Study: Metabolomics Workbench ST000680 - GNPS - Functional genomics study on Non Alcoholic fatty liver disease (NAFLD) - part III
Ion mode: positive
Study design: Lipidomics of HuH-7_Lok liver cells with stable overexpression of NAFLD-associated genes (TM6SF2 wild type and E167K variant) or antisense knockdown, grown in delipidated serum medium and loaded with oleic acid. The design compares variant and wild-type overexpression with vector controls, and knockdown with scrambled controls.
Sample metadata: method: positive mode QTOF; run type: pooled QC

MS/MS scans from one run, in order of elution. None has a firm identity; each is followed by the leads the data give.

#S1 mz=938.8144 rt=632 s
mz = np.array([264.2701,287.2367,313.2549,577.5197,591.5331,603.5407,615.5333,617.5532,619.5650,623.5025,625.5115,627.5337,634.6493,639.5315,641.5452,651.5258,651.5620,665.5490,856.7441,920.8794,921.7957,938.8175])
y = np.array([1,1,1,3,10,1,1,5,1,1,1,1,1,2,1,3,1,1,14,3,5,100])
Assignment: Fragments: 639.5315 C42H71O4+, 634.6493 C42H84NO2+, 591.5331 C38H71O4+, 577.5197 C37H69O4+. The ion is C60H108NO6+.

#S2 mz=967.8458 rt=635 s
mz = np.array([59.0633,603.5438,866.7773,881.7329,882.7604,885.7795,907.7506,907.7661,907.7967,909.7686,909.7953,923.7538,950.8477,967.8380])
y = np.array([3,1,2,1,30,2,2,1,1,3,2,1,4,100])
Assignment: The ion is C61H111N2O6+. This ion alone may not settle the call.

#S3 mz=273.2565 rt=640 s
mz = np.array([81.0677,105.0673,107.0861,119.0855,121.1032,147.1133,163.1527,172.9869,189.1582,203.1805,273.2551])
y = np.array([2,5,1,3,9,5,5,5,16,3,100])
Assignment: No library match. Formula: undetermined. Fragments with one fitting formula: 119.0855 C9H11+, 107.0861 C8H11+.
